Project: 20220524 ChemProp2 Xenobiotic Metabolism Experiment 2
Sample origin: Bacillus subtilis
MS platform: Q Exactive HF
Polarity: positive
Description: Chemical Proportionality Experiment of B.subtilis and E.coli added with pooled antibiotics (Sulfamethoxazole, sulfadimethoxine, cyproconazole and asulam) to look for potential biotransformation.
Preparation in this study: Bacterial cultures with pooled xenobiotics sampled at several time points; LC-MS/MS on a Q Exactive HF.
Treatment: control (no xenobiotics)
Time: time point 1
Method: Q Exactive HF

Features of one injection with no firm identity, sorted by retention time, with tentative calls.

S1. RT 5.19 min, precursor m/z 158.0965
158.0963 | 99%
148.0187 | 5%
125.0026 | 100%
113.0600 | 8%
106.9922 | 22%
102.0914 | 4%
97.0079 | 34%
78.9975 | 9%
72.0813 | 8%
Formula: undetermined. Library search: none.

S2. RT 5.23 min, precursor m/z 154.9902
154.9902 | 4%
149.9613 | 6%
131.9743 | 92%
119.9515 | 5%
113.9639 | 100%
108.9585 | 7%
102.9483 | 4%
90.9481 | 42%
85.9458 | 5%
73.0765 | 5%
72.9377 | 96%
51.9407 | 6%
Likely inorganic or metal-containing ion. Confidence 0.80.

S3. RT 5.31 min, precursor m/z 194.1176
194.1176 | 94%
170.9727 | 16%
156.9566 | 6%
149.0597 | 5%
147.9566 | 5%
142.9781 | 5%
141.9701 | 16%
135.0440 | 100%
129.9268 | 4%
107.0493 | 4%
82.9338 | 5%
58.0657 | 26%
The ion is C11H16NO2+. A better scan would help confirm this. Confidence 0.98.
Fragment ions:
58.0657 C3H8N+
135.0440 C8H7O2+
149.0597 C9H9O2+
194.1176 C11H16NO2+ (precursor)

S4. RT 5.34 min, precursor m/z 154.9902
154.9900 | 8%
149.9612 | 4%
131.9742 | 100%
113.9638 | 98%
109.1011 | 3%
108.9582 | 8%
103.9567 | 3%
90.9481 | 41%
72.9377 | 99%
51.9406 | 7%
Likely inorganic or metal-containing ion. Confidence 0.80.

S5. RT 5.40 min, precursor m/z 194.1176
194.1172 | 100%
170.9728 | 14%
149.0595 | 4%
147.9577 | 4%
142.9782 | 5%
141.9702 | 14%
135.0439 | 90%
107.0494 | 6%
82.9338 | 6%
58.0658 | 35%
Tentatively (4-carboxyphenyl)methyl-trimethylazanium, C[N+](C)(C)Cc1ccc(C(=O)O)cc1 (C11H16NO2, [M]+). Confidence 0.56.
Fragment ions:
58.0658 C3H8N+
107.0494 C7H7O+
135.0439 C8H7O2+
149.0595 C9H9O2+
194.1172 C11H16NO2+ (precursor)
Structure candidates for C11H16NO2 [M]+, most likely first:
(4-carboxyphenyl)methyl-trimethylazanium, C[N+](C)(C)Cc1ccc(C(=O)O)cc1, p=56%
(3-carboxyphenyl)methyl-trimethylazanium, C[N+](C)(C)Cc1cccc(C(=O)O)c1, p=6%
none of these, p=38%

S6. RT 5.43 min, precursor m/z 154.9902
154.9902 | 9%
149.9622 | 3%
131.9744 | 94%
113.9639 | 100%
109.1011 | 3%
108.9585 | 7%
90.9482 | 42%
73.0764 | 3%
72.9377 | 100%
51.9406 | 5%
Likely inorganic or metal-containing ion. Confidence 0.80.

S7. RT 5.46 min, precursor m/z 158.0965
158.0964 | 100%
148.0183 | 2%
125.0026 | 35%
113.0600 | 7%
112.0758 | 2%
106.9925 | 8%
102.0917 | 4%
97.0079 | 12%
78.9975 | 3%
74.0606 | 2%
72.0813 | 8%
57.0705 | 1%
Best ion formula, uncertain: C11H12N+. May be an in-source fragment.

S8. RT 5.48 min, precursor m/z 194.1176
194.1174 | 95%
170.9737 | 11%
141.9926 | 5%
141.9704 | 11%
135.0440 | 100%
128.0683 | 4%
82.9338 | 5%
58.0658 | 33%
Tentatively (4-carboxyphenyl)methyl-trimethylazanium, C[N+](C)(C)Cc1ccc(C(=O)O)cc1 (C11H16NO2, [M]+). Confidence 0.56.
Fragment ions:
58.0658 C3H8N+
135.0440 C8H7O2+
194.1174 C11H16NO2+ (precursor)
Structure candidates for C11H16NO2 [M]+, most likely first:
(4-carboxyphenyl)methyl-trimethylazanium, C[N+](C)(C)Cc1ccc(C(=O)O)cc1, p=56%
(3-carboxyphenyl)methyl-trimethylazanium, C[N+](C)(C)Cc1cccc(C(=O)O)c1, p=6%
none of these, p=38%

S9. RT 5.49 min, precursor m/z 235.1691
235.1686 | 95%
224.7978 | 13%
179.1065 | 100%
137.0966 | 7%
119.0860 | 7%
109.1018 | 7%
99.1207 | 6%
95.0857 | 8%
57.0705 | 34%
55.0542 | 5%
[M+H]+ of C15H22O2, probably 3,5-Ditert-butyl-4-hydroxybenzaldehyde, CC(C)(C)c1cc(C=O)cc(C(C)(C)C)c1O. Confidence 0.85.
Fragment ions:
55.0542 C4H7+
57.0705 C4H9+ (piece *C(C)(C)C)
95.0857 C7H11+
109.1018 C8H13+
119.0860 C9H11+
137.0966 C9H13O+
179.1065 C11H15O2+ (piece *c1cc(C=O)cc(C(C)(C)C)c1O)
235.1686 C15H23O2+ (precursor)
Structure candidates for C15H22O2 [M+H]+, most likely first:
3,5-Ditert-butyl-4-hydroxybenzaldehyde, CC(C)(C)c1cc(C=O)cc(C(C)(C)C)c1O, p=85%
3,5-Di-tert-butylsalicylaldehyde, CC(C)(C)c1cc(C=O)c(O)c(C(C)(C)C)c1, p=6%
none of these, p=9%

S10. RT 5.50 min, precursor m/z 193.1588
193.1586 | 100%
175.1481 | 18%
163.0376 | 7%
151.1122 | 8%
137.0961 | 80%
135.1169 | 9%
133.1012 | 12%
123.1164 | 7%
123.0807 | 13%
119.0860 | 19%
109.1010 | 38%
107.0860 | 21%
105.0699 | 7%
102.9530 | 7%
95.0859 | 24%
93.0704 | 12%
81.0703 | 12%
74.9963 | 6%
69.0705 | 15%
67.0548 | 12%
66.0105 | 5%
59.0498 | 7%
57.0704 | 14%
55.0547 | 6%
C13H21O+; most likely C13H20O as [M+H]+. No structure assigned. Confidence 0.77.
Fragment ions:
55.0547 C4H7+
57.0704 C4H9+
59.0498 C3H7O+
67.0548 C5H7+
69.0705 C5H9+
81.0703 C6H9+
93.0704 C7H9+
95.0859 C7H11+
105.0699 C8H9+
107.0860 C8H11+
109.1010 C8H13+
119.0860 C9H11+
123.0807 C8H11O+
123.1164 C9H15+
133.1012 C10H13+
135.1169 C10H15+
137.0961 C9H13O+
151.1122 C10H15O+
175.1481 C13H19+
193.1586 C13H21O+ (precursor)
Structure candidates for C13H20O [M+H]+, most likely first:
beta-ionone, CC(=O)C=CC1=C(C)CCCC1(C)C, p=29%
2-methyl-3-(2,6,6-trimethylcyclohex-2-en-1-yl)prop-2-enal, CC(C=O)=CC1C(C)=CCCC1(C)C, p=4%
3a,6-dimethyl-6a-propan-2-yl-3,4-dihydro-1H-pentalen-2-one, CC1=CCC2(C)CC(=O)CC12C(C)C, p=4%
CC(C)=C1CCC2(C)CC(=O)CC12C, p=3%
none of these, p=60%

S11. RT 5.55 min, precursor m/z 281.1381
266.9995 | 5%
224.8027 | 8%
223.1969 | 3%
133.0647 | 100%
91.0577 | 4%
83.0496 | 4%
Best ion formula, uncertain: C15H21O5+. Confidence 0.67.
Fragment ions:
133.0647 C9H9O+

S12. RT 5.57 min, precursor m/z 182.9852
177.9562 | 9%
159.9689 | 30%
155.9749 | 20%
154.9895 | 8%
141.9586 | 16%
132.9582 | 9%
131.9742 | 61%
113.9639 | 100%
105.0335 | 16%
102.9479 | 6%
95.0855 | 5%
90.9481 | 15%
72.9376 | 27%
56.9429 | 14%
Likely inorganic or metal-containing ion. Confidence 0.80.

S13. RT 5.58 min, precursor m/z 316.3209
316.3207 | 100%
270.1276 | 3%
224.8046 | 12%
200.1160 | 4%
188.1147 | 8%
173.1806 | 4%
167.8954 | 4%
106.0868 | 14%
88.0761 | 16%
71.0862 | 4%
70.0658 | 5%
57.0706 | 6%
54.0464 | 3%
C19H42NO2+; most likely C19H41NO2 as [M+H]+. No structure assigned. Confidence 0.89.
Fragment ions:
57.0706 C4H9+
70.0658 C4H8N+
71.0862 C5H11+
88.0761 C4H10NO+
106.0868 C4H12NO2+
316.3207 C19H42NO2+ (precursor)
Structure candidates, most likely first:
2-[2-hydroxyethyl(pentadecyl)amino]ethanol, CCCCCCCCCCCCCCCN(CCO)CCO as [M+H]+, p=19%
FA 19:0, CCCCCCCCCCCCCCCCCCC(=O)O as [M+NH4]+, p=19%
Methyl stearate, CCCCCCCCCCCCCCCCCC(=O)OC as [M+NH4]+, p=11%
none of these, p=51%

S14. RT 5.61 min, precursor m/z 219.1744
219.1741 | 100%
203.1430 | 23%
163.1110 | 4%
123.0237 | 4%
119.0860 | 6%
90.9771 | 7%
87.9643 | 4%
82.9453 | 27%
The ion is C15H23O+.

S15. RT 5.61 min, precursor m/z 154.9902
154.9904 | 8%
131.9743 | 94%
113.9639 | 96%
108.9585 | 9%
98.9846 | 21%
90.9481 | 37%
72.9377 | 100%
Likely inorganic or metal-containing ion. Confidence 0.80.

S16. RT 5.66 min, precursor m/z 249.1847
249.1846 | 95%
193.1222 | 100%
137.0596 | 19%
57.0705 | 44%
[M+H]+ of C16H24O2, probably 3',5'-Bis(tert-butyl)-4'-hydroxyacetophenone, CC(=O)c1cc(C(C)(C)C)c(O)c(C(C)(C)C)c1. Confidence 0.76.
Fragment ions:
57.0705 C4H9+ (piece *C(C)(C)C)
137.0596 C8H9O2+
193.1222 C12H17O2+ (piece *c1cc(C(C)=O)cc(C(C)(C)C)c1O)
249.1846 C16H25O2+ (precursor)
Structure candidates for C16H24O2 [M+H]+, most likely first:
3',5'-Bis(tert-butyl)-4'-hydroxyacetophenone, CC(=O)c1cc(C(C)(C)C)c(O)c(C(C)(C)C)c1, p=76%
1-(3,5-ditert-butyl-2-hydroxyphenyl)ethanone, CC(=O)c1cc(C(C)(C)C)cc(C(C)(C)C)c1O, p=3%
7-tert-butyl-2,2,8-trimethyl-3,4-dihydrochromen-6-ol, Cc1c2c(cc(O)c1C(C)(C)C)CCC(C)(C)O2, p=3%
none of these, p=18%

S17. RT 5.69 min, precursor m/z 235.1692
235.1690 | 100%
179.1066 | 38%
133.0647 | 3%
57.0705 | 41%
[M+H]+ of C15H22O2, probably 3,5-Ditert-butyl-4-hydroxybenzaldehyde, CC(C)(C)c1cc(C=O)cc(C(C)(C)C)c1O. Confidence 0.88.
Fragment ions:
57.0705 C4H9+ (piece *C(C)(C)C)
133.0647 C9H9O+
179.1066 C11H15O2+ (piece *c1cc(C=O)cc(C(C)(C)C)c1O)
235.1690 C15H23O2+ (precursor)
Structure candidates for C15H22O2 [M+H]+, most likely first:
3,5-Ditert-butyl-4-hydroxybenzaldehyde, CC(C)(C)c1cc(C=O)cc(C(C)(C)C)c1O, p=88%
3,5-Di-tert-butylsalicylaldehyde, CC(C)(C)c1cc(C=O)c(O)c(C(C)(C)C)c1, p=6%
none of these, p=6%

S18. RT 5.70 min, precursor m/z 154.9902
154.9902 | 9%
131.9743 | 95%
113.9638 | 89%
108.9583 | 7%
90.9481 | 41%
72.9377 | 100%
Likely inorganic or metal-containing ion. Confidence 0.80.

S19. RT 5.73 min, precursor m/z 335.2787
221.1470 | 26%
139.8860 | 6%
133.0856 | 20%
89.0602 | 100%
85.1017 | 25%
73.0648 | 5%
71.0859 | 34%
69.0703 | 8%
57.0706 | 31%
Tentatively 2-[2-[2-(2-decoxyethoxy)ethoxy]ethoxy]ethanol, CCCCCCCCCCOCCOCCOCCOCCO or a related isomer (C18H38O5, [M+H]+). Class: Organooxygen compounds. Confidence 0.67.
Fragment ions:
57.0706 C4H9+
69.0703 C5H9+
71.0859 C5H11+
73.0648 C4H9O+
85.1017 C6H13+
Structure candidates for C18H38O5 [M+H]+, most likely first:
2-[2-[2-(2-decoxyethoxy)ethoxy]ethoxy]ethanol, CCCCCCCCCCOCCOCCOCCOCCO, p=67%
none of these, p=33%
